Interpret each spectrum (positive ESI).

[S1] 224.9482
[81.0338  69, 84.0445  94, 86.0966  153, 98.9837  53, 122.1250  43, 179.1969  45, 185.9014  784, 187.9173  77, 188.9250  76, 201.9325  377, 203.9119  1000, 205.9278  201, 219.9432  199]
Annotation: Reads as inorganic or metal-containing ion. Confidence 0.80. Elutes at 0.4 min.

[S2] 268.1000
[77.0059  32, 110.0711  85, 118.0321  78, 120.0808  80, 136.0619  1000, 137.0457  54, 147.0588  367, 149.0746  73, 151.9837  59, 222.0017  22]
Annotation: Fragments with one fitting formula: 120.0808 C8H10N+, 110.0711 C5H8N3+. Elutes at 0.3 min.

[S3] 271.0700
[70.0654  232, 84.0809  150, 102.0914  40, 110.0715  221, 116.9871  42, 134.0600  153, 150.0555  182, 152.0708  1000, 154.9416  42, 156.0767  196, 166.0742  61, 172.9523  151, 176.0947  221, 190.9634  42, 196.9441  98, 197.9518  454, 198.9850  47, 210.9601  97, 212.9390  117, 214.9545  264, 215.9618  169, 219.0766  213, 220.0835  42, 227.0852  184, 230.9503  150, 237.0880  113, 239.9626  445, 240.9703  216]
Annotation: Fragments with one fitting formula: 156.0767 C6H10N3O2+, 152.0708 C8H10NO2+, 110.0715 C5H8N3+, 84.0809 C5H10N+, 70.0654 C4H8N+. Elutes at 0.3 min.

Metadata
Source: Mus musculus
MS platform: Q Exactive
Study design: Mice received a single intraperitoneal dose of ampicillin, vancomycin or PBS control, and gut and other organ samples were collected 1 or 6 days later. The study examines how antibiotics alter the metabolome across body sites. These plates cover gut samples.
Extract: methanol-water (1:1)
Material: duodenum
Method: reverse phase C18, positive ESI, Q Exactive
Dataset: ABX 3D Mouse Plates 1-16
Accession: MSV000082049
